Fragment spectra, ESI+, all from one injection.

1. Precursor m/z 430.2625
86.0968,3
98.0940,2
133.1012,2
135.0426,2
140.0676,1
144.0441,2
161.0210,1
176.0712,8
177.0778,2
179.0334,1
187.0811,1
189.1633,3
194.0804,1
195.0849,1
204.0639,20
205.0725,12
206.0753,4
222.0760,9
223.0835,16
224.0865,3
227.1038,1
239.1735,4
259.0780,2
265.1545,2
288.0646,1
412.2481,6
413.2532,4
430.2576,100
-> [M+H]+ of C25H35NO5; probably Stachybotramide, CC1CCC2C(C)(C)C(O)CCC2(C)C12Cc1c(O)cc3c(c1O2)CN(CCO)C3=O or a near isomer. tR 345 s.
Structure candidates for C25H35NO5 [M+H]+, most likely first: Stachybotramide, CC1CCC2C(C)(C)C(O)CCC2(C)C12Cc1c(O)cc3c(c1O2)CN(CCO)C3=O: 0.23; Stachybotrin, CC1CCC2C(C)(C)C(O)CCC2(C)C12Cc1c(O)cc(C3=NCCO3)c(CO)c1O2: 0.08; Chartarlactam H, CC1CCC2C(C)(C)C(O)CCC2(C)C12Cc1c(O)cc3c(c1O2)C(=O)N(CCO)C3: 0.05; Spirodihydrobenzofuranlactam II, CC1CCC2C(C)(C)C(O)CCC2(C)C12Cc1c(cc3c(c1O)CN(CCO)C3=O)O2: 0.05; none of these: 0.59
Peak formulas, by exact mass: m/z 430.2576 C25H36NO5+ (precursor); m/z 413.2532 C25H35NO4+•; m/z 412.2481 C25H34NO4+ (loss of H2O); m/z 223.0835 C11H13NO4+•; m/z 222.0760 C11H12NO4+; m/z 205.0725 C11H11NO3+•; m/z 204.0639 C11H10NO3+; m/z 194.0804 C10H12NO3+; m/z 189.1633 C14H21+; m/z 179.0334 C9H7O4+; m/z 176.0712 C10H10NO2+; m/z 144.0441 C9H6NO+; m/z 133.1012 C10H13+; m/z 86.0968 C5H12N+

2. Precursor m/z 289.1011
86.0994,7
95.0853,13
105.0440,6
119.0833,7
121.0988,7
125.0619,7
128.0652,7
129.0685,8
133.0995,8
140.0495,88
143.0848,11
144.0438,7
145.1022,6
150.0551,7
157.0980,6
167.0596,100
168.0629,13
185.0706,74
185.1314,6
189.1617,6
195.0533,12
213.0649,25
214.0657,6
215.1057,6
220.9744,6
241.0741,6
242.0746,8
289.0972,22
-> Low-mass fragments fit 143.0848 C11H11+, 105.0440 C6H5N2+, 95.0853 C7H11+. tR 366 s.

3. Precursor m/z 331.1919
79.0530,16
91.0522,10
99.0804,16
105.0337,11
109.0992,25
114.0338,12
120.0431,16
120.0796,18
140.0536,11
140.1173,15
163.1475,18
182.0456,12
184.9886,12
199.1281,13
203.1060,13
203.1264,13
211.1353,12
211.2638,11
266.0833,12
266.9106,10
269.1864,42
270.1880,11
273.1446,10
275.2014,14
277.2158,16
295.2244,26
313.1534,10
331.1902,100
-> Low-mass fragments fit 163.1475 C12H19+, 140.1173 C7H14N3+. tR 353 s.

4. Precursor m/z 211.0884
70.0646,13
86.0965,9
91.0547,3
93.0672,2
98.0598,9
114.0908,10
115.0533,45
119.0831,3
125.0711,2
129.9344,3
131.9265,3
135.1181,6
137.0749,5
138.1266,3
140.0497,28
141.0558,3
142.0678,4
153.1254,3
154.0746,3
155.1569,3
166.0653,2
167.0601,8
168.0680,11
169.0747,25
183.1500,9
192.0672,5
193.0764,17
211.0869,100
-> C13H11N2O+; most likely C13H10N2O as [M+H]+. No structure assigned. tR 367 s.
Peak formulas, by exact mass: m/z 211.0869 C13H11N2O+ (precursor); m/z 193.0764 C13H9N2+ (loss of H2O); m/z 192.0672 C13H8N2+•; m/z 169.0747 C11H9N2+ (loss of C2H2O); m/z 168.0680 C11H8N2+•; m/z 167.0601 C11H7N2+ (loss of C2H4O); m/z 166.0653 C12H8N+ (loss of CH3NO); m/z 140.0497 C10H6N+ (loss of C3H5NO); m/z 115.0533 C9H7+ (loss of C4H4N2O); m/z 91.0547 C7H7+

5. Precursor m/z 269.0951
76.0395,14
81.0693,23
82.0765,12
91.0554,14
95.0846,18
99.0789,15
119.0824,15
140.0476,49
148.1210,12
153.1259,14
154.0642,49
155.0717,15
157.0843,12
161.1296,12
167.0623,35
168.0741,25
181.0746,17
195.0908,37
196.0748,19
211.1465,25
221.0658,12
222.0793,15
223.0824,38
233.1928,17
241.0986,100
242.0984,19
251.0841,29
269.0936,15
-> Tentative composition C15H13N2O3+. tR 375 s.

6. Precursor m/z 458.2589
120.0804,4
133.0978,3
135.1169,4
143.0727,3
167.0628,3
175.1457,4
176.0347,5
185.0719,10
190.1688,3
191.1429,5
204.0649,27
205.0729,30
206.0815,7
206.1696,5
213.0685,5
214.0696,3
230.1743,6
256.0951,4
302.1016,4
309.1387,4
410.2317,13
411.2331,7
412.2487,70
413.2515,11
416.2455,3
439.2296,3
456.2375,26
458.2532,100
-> [M+H]+ of C26H35NO6, probably CC(C(=O)O)N1Cc2c(cc(O)c3c2OC2(C3)C(C)CCC3C(C)(C)C(O)CCC32C)C1=O. tR 369 s.
Structure candidates for C26H35NO6 [M+H]+, most likely first: CC(C(=O)O)N1Cc2c(cc(O)c3c2OC2(C3)C(C)CCC3C(C)(C)C(O)CCC32C)C1=O: 0.71; none of these: 0.29
Peak formulas, by exact mass: m/z 458.2532 C26H36NO6+ (precursor); m/z 412.2487 C25H34NO4+ (loss of CH2O2); m/z 410.2317 C25H32NO4+ (loss of CH4O2); m/z 302.1016 C16H16NO5+; m/z 256.0951 C15H14NO3+; m/z 230.1743 C12H24NO3+; m/z 214.0696 C9H12NO5+; m/z 213.0685 C17H9+; m/z 206.0815 C11H12NO3+; m/z 205.0729 C11H11NO3+•; m/z 204.0649 C11H10NO3+; m/z 191.1429 C13H19O+; m/z 176.0347 C9H6NO3+; m/z 135.1169 C10H15+; m/z 120.0804 C8H10N+

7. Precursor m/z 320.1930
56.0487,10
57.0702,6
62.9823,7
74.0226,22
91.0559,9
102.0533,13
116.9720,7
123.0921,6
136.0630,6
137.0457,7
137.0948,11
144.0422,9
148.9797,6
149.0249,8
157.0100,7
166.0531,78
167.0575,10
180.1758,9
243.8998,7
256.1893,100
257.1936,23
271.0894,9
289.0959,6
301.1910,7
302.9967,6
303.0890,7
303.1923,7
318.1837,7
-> Low-mass fragments fit 123.0921 C7H11N2+, 74.0226 C2H4NO2+, 57.0702 C4H9+, 56.0487 C3H6N+. Tentative formulas, best first: C15H30NO4S+ (score 0.38, explains 62%). tR 348 s.

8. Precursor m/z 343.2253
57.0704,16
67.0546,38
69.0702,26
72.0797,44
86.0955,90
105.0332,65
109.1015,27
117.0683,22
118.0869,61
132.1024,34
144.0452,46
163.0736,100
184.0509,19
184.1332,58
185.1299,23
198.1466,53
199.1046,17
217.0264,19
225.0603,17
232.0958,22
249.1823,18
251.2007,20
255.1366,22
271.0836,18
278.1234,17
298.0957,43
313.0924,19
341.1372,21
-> Tentative composition C17H31N2O5+. tR 349 s.

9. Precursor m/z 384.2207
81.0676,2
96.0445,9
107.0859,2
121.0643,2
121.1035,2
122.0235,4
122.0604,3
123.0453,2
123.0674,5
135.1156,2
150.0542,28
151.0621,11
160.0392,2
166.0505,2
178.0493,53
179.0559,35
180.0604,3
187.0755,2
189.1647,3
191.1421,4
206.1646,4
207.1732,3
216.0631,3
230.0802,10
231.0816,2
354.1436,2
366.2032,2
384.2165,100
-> Tentatively Chartarlactam E, CC1CCC2C(C)(C)C(=O)CCC2(C)C12Cc1c(O)cc3c(c1O2)CNC3=O or a related isomer (C23H29NO4, [M+H]+). Likely class: Isoindoles and derivatives. tR 379 s.
Structure candidates for C23H29NO4 [M+H]+, most likely first: Chartarlactam E, CC1CCC2C(C)(C)C(=O)CCC2(C)C12Cc1c(O)cc3c(c1O2)CNC3=O: 0.14; CC1CCC2C(C)(C)C(=O)CCC23Oc2c(cc(O)c4c2CNC4=O)CC13C: 0.08; CC1CCC2C(C)(C)C3OC3CC23Oc2c(c(O)cc4c2CNC4=O)CC13C: 0.06; none of these: 0.72
Peak formulas, by exact mass: m/z 384.2165 C23H30NO4+ (precursor); m/z 366.2032 C23H28NO3+ (loss of H2O); m/z 230.0802 C13H12NO3+; m/z 207.1732 C14H23O+; m/z 191.1421 C13H19O+; m/z 189.1647 C14H21+; m/z 187.0755 C12H11O2+; m/z 178.0493 C9H8NO3+; m/z 160.0392 C9H6NO2+; m/z 151.0621 C8H9NO2+•; m/z 150.0542 C8H8NO2+; m/z 123.0674 C7H9NO+•; m/z 122.0604 C7H8NO+; m/z 122.0235 C6H4NO2+; m/z 107.0859 C8H11+; m/z 96.0445 C5H6NO+

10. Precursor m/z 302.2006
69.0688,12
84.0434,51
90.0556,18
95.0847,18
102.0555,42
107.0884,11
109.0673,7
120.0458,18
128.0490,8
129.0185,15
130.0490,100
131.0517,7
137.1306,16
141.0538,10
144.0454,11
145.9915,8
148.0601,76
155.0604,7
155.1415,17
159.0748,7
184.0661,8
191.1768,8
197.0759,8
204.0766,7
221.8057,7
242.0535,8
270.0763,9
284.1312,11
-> Tentatively Glu-C10:0, CCCCCCCCCC(=O)NC(CCC(=O)O)C(=O)O (C15H27NO5, [M+H]+). Likely class: Carboxylic acids and derivatives. tR 348 s.
Structure candidates for C15H27NO5 [M+H]+, most likely first: Glu-C10:0, CCCCCCCCCC(=O)NC(CCC(=O)O)C(=O)O: 0.52; none of these: 0.48
Peak formulas, by exact mass: m/z 148.0601 C5H10NO4+; m/z 141.0538 C7H9O3+; m/z 130.0490 C5H8NO3+; m/z 129.0185 C5H5O4+; m/z 128.0490 C9H6N+; m/z 102.0555 C4H8NO2+; m/z 95.0847 C7H11+; m/z 90.0556 C3H8NO2+; m/z 84.0434 C4H6NO+; m/z 69.0688 C5H9+

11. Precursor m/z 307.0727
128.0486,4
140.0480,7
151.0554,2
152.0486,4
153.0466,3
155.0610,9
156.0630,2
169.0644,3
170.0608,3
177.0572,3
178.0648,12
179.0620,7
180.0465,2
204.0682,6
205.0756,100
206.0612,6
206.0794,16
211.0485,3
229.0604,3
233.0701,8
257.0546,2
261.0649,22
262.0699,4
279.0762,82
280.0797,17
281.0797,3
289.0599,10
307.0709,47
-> C17H11N2O4+; most likely C17H10N2O4 as [M+H]+. No structure assigned. tR 392 s.
Structure candidates for C17H10N2O4 [M+H]+, most likely first: O=C(O)c1cc2c([nH]c3ccccc32)c(C(=O)c2ccco2)n1 (in silico): 0.09; 2,3-bis(furan-2-yl)quinoxaline-6-carboxylic acid, O=C(O)c1ccc2nc(-c3ccco3)c(-c3ccco3)nc2c1: 0.04; none of these: 0.87
Peak formulas, by exact mass: m/z 307.0709 C17H11N2O4+ (precursor); m/z 289.0599 C17H9N2O3+ (loss of H2O); m/z 279.0762 C16H11N2O3+ (loss of CO); m/z 261.0649 C16H9N2O2+ (loss of CH2O2); m/z 233.0701 C15H9N2O+ (loss of C2H2O3); m/z 205.0756 C14H9N2+; m/z 178.0648 C13H8N+; m/z 155.0610 C10H7N2+; m/z 152.0486 C11H6N+; m/z 140.0480 C10H6N+; m/z 128.0486 C9H6N+

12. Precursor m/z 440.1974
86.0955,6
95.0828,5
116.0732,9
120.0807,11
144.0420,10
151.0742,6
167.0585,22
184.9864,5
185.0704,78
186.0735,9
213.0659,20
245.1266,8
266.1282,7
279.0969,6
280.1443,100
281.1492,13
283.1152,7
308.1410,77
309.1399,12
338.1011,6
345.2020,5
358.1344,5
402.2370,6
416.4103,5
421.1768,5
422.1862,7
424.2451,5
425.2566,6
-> C22H26N5O5+; most likely C22H25N5O5 as [M+H]+. No structure assigned. This scan alone may not settle the call. tR 351 s.
Structure candidates for C22H25N5O5 [M+H]+, most likely first: CC(C)CC(NC(=O)c1cc2c(cn1)[nH]c1ccccc12)C(=O)NC(CC(N)=O)C(=O)O (in silico): 0.13; none of these: 0.87
Peak formulas, by exact mass: m/z 280.1443 C17H18N3O+; m/z 279.0969 C13H15N2O5+; m/z 266.1282 C16H16N3O+; m/z 213.0659 C12H9N2O2+; m/z 185.0704 C11H9N2O+; m/z 167.0585 C8H9NO3+•; m/z 151.0742 C9H11O2+; m/z 120.0807 C8H10N+; m/z 86.0955 C5H12N+

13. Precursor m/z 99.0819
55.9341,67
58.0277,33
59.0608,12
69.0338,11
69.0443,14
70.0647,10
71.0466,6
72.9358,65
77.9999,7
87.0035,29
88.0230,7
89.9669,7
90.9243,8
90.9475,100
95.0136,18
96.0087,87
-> Low-mass fragments fit 69.0338 C4H5O+. tR 357 s.

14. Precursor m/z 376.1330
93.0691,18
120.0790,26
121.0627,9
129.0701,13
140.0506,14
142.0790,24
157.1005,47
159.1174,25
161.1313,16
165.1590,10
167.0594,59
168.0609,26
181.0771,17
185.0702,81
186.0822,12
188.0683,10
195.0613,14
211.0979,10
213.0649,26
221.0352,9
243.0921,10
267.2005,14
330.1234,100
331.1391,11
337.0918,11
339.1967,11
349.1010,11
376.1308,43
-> C21H18N3O4+; most likely C21H17N3O4 as [M+H]+. No structure assigned. tR 357 s.
Peak formulas, by exact mass: m/z 376.1308 C21H18N3O4+ (precursor); m/z 330.1234 C20H16N3O2+ (loss of CH2O2); m/z 243.0921 C17H11N2+; m/z 213.0649 C12H9N2O2+; m/z 185.0702 C11H9N2O+; m/z 167.0594 C11H7N2+; m/z 157.1005 C12H13+; m/z 129.0701 C10H9+; m/z 93.0691 C7H9+

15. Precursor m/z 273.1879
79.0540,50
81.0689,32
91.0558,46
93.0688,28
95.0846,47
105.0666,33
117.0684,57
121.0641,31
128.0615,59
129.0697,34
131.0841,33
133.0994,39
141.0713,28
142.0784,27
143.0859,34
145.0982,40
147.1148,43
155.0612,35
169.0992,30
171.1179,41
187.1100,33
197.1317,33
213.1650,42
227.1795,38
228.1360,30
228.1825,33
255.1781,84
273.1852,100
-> Composition C18H25O2+; not identified further. This scan alone may not settle the call. tR 353 s.

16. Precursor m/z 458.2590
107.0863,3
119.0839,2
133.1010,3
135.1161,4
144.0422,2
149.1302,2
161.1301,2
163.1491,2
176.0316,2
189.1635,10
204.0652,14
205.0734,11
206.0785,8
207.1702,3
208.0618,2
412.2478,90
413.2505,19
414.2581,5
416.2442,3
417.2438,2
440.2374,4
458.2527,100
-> Tentatively CC(C(=O)O)N1Cc2c(cc(O)c3c2OC2(C3)C(C)CCC3C(C)(C)C(O)CCC32C)C1=O or a related isomer (C26H35NO6, [M+H]+). tR 346 s.
Structure candidates for C26H35NO6 [M+H]+, most likely first: CC(C(=O)O)N1Cc2c(cc(O)c3c2OC2(C3)C(C)CCC3C(C)(C)C(O)CCC32C)C1=O: 0.40; none of these: 0.60
Peak formulas, by exact mass: m/z 458.2527 C26H36NO6+ (precursor); m/z 412.2478 C25H34NO4+ (loss of CH2O2); m/z 205.0734 C11H11NO3+•; m/z 204.0652 C11H10NO3+; m/z 189.1635 C14H21+; m/z 135.1161 C10H15+

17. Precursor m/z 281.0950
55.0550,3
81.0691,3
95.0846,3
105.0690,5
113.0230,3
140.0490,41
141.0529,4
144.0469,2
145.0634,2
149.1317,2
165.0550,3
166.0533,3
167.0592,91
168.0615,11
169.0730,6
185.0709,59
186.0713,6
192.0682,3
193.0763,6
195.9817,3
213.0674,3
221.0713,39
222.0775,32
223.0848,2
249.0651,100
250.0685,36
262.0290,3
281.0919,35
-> Precursor loses CH4O to 249.0651, C2H4O2 to 221.0713. Tentative formulas, best first: C16H13N2O3+ (score 0.85, explains 78%). Top candidate: [M+H]+ of C16H12N2O3. If C16H13N2O3+: fragment formulas: 249.0651 C15H9N2O2+, 221.0713 C14H9N2O+, 193.0763 C13H9N2+, 185.0709 C11H9N2O+, 167.0592 C11H7N2+, 140.0490 C10H6N+, 105.0690 C8H9+. tR 373 s.

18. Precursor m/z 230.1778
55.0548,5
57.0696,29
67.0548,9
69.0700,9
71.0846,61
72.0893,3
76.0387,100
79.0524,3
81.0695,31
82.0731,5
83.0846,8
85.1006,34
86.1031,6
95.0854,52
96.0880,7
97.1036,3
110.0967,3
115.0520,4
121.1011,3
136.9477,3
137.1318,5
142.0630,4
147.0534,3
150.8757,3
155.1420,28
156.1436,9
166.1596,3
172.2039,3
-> Tentatively Gly-C10:0, CCCCCCCCCC(=O)NCC(=O)O or a related isomer (C12H23NO3, [M+H]+). Likely class: Carboxylic acids and derivatives. tR 370 s.
Structure candidates for C12H23NO3 [M+H]+, most likely first: Gly-C10:0, CCCCCCCCCC(=O)NCC(=O)O: 0.44; none of these: 0.56
Peak formulas, by exact mass: m/z 155.1420 C10H19O+ (loss of C2H5NO2); m/z 137.1318 C10H17+ (loss of C2H7NO3); m/z 95.0854 C7H11+; m/z 85.1006 C6H13+; m/z 83.0846 C6H11+; m/z 81.0695 C6H9+; m/z 76.0387 C2H6NO2+; m/z 71.0846 C5H11+; m/z 69.0700 C5H9+; m/z 67.0548 C5H7+; m/z 57.0696 C4H9+; m/z 55.0548 C4H7+

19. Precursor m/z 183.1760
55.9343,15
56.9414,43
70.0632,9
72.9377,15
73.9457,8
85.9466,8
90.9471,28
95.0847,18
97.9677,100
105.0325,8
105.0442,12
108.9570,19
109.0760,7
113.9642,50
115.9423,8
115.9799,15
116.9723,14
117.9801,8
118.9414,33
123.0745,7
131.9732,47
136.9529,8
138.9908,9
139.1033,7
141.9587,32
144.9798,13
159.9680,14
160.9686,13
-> Tentative composition C12H23O+. Much of the strong signal is not assigned to this ion. tR 356 s.

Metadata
MS platform: Xevo G2 Q-Tof
Run type: medium control
Study: Stachybotrys at
